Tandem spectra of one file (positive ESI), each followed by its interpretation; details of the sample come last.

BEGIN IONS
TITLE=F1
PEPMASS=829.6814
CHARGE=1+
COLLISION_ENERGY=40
60.0817 6 C3H10N+
86.0972 29 C5H12N+
125.0002 21 C2H6O4P+
184.0736 100 C5H15NO4P+
END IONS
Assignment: Ion formula probably C47H94N2O7P+. Observed at 405 s.

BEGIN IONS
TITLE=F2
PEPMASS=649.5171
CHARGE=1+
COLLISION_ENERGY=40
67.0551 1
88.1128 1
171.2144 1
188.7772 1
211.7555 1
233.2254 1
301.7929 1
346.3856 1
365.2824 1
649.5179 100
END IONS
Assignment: Ion formula C41H70NaO4+; adduct and structure open. This ion alone may not settle the call. Observed at 405 s.

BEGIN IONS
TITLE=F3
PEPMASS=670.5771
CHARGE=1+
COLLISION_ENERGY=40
55.0551 76 C4H7+
67.0551 82 C5H7+
69.0708 85 C5H9+
79.0551 59 C6H7+
81.0707 83 C6H9+
83.0864 54 C6H11+
91.0550 100 C7H7+
93.0706 60 C7H9+
95.0863 55 C7H11+
131.0859 61 C10H11+
END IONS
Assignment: Ion formula probably C43H76NO4+. Observed at 406 s.

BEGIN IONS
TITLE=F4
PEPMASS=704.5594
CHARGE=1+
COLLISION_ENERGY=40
57.0708 38 C4H9+
67.0551 12 C5H7+
71.0864 23 C5H11+
81.0707 15 C6H9+
85.1019 12 C6H13+
95.0863 17 C7H11+
184.0735 18 C9H12O4+•
313.2740 100
341.3053 17
392.2932 27
END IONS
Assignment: Ion formula C39H79NO7P+; adduct and structure open. Class: Glycerophospholipids. Observed at 406 s.

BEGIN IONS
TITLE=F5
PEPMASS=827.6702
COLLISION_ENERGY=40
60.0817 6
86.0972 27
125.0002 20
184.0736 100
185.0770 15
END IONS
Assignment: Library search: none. No confident formula. Small ions: 86.0972 C5H12N+, 60.0817 C3H10N+. Observed at 406 s.

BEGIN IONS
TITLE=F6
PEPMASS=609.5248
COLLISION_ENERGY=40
57.0344 37 C3H5O+
57.0708 100 C4H9+
67.0553 6 C5H7+
71.0864 72 C5H11+
81.0706 5 C6H9+
85.1020 46 C6H13+
91.0550 7 C7H7+
99.1177 6 C7H15+
293.2266 5
609.5251 22 C41H69O3+ precursor
END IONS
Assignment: Ion formula probably C41H69O3+. This ion alone may not settle the call. Observed at 406 s.

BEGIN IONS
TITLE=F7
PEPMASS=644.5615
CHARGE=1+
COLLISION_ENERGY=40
57.0708 100 C4H9+
67.0551 83 C5H7+
71.0864 66 C5H11+
79.0550 70 C6H7+
81.0708 59 C6H9+
91.0550 92 C7H7+
93.0707 62 C7H9+
105.0706 67 C8H9+
131.0860 61 C10H11+
385.2753 62
END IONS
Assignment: Ion formula probably C41H74NO4+. Observed at 407 s.

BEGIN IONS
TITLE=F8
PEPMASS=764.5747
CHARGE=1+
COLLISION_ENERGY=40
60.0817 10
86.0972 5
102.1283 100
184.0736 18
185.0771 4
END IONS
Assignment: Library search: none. No confident formula. Small ions: 102.1283 C6H16N+, 60.0817 C3H10N+. Observed at 408 s.

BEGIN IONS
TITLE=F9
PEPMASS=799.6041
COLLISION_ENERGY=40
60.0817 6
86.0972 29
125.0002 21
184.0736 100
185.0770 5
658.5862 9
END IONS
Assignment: Ion formula C45H85NO8P+; adduct and structure open. Class: Glycerophospholipids. The selected precursor is its M+1 isotope peak. The spectrum may be mixed. Observed at 409 s.

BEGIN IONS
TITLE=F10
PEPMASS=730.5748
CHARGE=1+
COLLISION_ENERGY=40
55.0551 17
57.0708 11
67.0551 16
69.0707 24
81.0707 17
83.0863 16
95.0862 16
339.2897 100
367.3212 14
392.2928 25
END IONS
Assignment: Ion formula C41H81NO7P+; adduct and structure open. Observed at 409 s.

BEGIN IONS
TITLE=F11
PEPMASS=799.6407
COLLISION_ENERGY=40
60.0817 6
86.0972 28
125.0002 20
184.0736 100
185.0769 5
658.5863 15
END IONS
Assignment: Lipid PC O-38:3 (C46H88NO7P, [M+H]+); chains and positions are not fixed. The selected precursor is its M+1 isotope peak. The spectrum may be mixed. Observed at 410 s.

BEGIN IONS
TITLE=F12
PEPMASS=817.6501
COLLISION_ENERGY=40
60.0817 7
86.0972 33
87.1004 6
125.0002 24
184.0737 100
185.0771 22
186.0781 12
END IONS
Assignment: Lipid PC 38:1 (C46H90NO8P, [M+H]+); chains and positions are not fixed. The selected precursor is its M+1 isotope peak. Observed at 410 s.

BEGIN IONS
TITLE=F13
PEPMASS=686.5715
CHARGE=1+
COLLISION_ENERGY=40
57.0708 33 C4H9+
67.0552 22 C5H7+
71.0864 22 C5H11+
79.0550 15 C6H7+
81.0707 18 C6H9+
91.0549 23 C7H7+
93.0706 13 C7H9+
95.0863 18 C7H11+
341.3055 100
385.2752 18 C25H37O3+
END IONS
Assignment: Ion formula C43H76NO5+; adduct and structure open. Class: Glycerolipids. Observed at 410 s.

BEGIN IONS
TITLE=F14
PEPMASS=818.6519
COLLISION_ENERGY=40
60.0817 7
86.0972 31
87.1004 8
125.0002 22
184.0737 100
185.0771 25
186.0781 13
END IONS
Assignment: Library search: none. No confident formula. Small ions: 86.0972 C5H12N+, 60.0817 C3H10N+. Observed at 411 s.

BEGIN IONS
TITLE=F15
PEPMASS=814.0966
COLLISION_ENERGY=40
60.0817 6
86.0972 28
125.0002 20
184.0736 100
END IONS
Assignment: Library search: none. No confident formula. Small ions: 86.0972 C5H12N+, 60.0817 C3H10N+. Observed at 411 s.

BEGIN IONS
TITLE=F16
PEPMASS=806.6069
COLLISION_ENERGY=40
67.0552 46 C5H7+
79.0551 33 C6H7+
81.0708 34 C6H9+
91.0551 38 C7H7+
93.0707 30 C7H9+
95.0864 29 C7H11+
184.0738 31 C5H15NO4P+
361.2736 28
392.2930 32
415.3211 100
END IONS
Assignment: Ion formula probably C47H85NO7P+. Class: Glycerophospholipids. Observed at 411 s.

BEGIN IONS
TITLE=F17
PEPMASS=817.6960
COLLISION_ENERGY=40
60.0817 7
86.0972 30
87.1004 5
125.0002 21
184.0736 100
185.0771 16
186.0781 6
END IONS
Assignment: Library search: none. No confident formula. Small ions: 86.0972 C5H12N+, 60.0817 C3H10N+. The spectrum may be mixed. Observed at 411 s.

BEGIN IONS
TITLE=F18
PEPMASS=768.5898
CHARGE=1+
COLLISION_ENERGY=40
67.0551 45 C5H7+
79.0551 24 C6H7+
81.0707 36 C6H9+
93.0706 31 C7H9+
95.0863 30 C7H11+
184.0734 22 C9H12O4+•
363.2897 23
377.3055 100
391.3209 32
392.2929 26
END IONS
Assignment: Ion formula probably C44H83NO7P+. Observed at 412 s.

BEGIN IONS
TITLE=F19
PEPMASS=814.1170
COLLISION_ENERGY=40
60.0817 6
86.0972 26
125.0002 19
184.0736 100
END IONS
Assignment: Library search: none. No confident formula. Small ions: 86.0972 C5H12N+, 60.0817 C3H10N+. The spectrum may be mixed. Observed at 412 s.

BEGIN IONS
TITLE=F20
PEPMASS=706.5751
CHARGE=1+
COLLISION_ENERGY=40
57.0344 23 C3H5O+
57.0708 70 C4H9+
71.0864 50 C5H11+
85.1020 31 C6H13+
86.0973 9 C5H12N+
99.1178 4 C7H15+
184.0736 29 C5H15NO4P+
282.2798 6
301.7913 9
565.5563 100
END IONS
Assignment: Ion formula C39H81NO7P+; adduct and structure open. Class: Glycerophospholipids. Observed at 412 s.

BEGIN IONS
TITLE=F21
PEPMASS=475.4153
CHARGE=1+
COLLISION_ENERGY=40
57.0708 10 C4H9+
71.0864 4 C5H11+
107.0497 100 C7H7O+
121.0653 5 C8H9O+
149.0600 41 C9H9O2+
163.1120 14 C11H15O+
167.0706 5 C9H11O3+
END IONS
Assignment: Tentatively octadecyl 3-(3-tert-butyl-4-hydroxyphenyl)propanoate, CCCCCCCCCCCCCCCCCCOC(=O)CCc1ccc(O)c(C(C)(C)C)c1 or a related isomer (C31H54O3, [M+H]+). Class: Fatty Acyls. Observed at 414 s.
Possible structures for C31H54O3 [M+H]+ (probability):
- 0.48 octadecyl 3-(3-tert-butyl-4-hydroxyphenyl)propanoate, CCCCCCCCCCCCCCCCCCOC(=O)CCc1ccc(O)c(C(C)(C)C)c1
- 0.04 tetradecyl 3-(3,5-ditert-butyl-4-hydroxyphenyl)propanoate, CCCCCCCCCCCCCCOC(=O)CCc1cc(C(C)(C)C)c(O)c(C(C)(C)C)c1
- 0.48 none of these

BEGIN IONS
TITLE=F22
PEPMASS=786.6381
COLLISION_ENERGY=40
60.0817 6 C3H10N+
86.0972 28 C5H12N+
125.0002 20 C2H6O4P+
184.0736 100 C5H15NO4P+
END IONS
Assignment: Ion formula probably C45H89NO7P+. Observed at 414 s.

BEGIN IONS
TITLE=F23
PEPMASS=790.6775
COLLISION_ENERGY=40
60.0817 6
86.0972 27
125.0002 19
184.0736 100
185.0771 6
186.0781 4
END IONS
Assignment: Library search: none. No confident formula. Small ions: 86.0972 C5H12N+, 60.0817 C3H10N+. The spectrum may be mixed. Observed at 415 s.

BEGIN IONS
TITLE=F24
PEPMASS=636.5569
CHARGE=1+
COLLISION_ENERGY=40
57.0708 38 C4H9+
67.0552 34 C5H7+
71.0865 24 C5H11+
79.0551 30 C6H7+
81.0708 31 C6H9+
93.0706 34 C7H9+
95.0863 30 C7H11+
262.2539 25 C18H32N+
313.2741 65
341.3056 100
END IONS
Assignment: Ion formula C39H74NO5+; adduct and structure open. Observed at 415 s.

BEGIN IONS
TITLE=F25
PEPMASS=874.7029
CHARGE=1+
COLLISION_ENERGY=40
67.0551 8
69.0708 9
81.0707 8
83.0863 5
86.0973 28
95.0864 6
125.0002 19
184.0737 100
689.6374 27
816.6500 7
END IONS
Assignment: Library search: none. No confident formula. Small ions: 95.0864 C7H11+, 86.0973 C5H12N+, 81.0707 C6H9+, 69.0708 C5H9+, 67.0551 C5H7+. Observed at 416 s.

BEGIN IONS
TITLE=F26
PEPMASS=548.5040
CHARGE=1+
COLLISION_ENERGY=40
57.0708 11 C4H9+
71.0866 5 C5H11+
107.0497 100 C7H7O+
121.0656 5 C8H9O+
149.0601 44 C9H9O2+
163.1120 13 C11H15O+
167.0708 14 C9H11O3+
301.7911 6
419.3522 10
END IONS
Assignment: [M+NH4]+ of C35H62O3; probably Irganox 1076, CCCCCCCCCCCCCCCCCCOC(=O)CCc1cc(C(C)(C)C)c(O)c(C(C)(C)C)c1 or a near isomer. Class: Fatty Acyls. Observed at 417 s.
Possible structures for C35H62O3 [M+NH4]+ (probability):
- 0.82 Irganox 1076, CCCCCCCCCCCCCCCCCCOC(=O)CCc1cc(C(C)(C)C)c(O)c(C(C)(C)C)c1
- 0.18 none of these

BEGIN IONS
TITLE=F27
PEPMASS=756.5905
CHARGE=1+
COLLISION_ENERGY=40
55.0551 33 C4H7+
67.0551 47 C5H7+
69.0708 31 C5H9+
81.0707 47 C6H9+
83.0863 22 C6H11+
95.0862 41 C7H11+
364.2614 27
365.3055 76
367.3213 23
393.3366 100
END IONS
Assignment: Ion formula C43H83NO7P+; adduct and structure open. Class: Glycerophospholipids. Observed at 417 s.

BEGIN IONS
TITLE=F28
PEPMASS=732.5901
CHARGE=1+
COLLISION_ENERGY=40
55.0552 6 C4H7+
57.0344 27 C3H5O+
57.0708 78 C4H9+
69.0708 8 C5H9+
71.0864 60 C5H11+
85.1020 33 C6H13+
86.0972 24 C5H12N+
125.0003 18 C2H6O4P+
184.0737 80 C5H15NO4P+
591.5724 100
END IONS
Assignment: Ion formula C41H83NO7P+; adduct and structure open. Observed at 418 s.

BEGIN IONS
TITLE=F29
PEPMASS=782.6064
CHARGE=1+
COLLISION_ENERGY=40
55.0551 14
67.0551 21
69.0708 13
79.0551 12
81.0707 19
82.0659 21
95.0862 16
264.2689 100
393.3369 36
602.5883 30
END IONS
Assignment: Ion formula probably C45H85NO7P+. Observed at 418 s.

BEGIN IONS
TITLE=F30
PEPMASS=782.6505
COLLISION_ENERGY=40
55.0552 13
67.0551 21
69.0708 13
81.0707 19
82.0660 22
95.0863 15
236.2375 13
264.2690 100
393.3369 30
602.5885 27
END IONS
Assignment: Ion formula C46H88NO8+; adduct and structure open. The spectrum may be mixed. Observed at 419 s.

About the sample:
Organism or sample type: Homo sapiens; Rickettsia parkeri
Mass spectrometer: Thermo Q Exactive HF hybrid Orbitrap
Strain: A549
Time: 4 days
Material: A549 cells
Treatment: Rickettsia parkeri infection
Project: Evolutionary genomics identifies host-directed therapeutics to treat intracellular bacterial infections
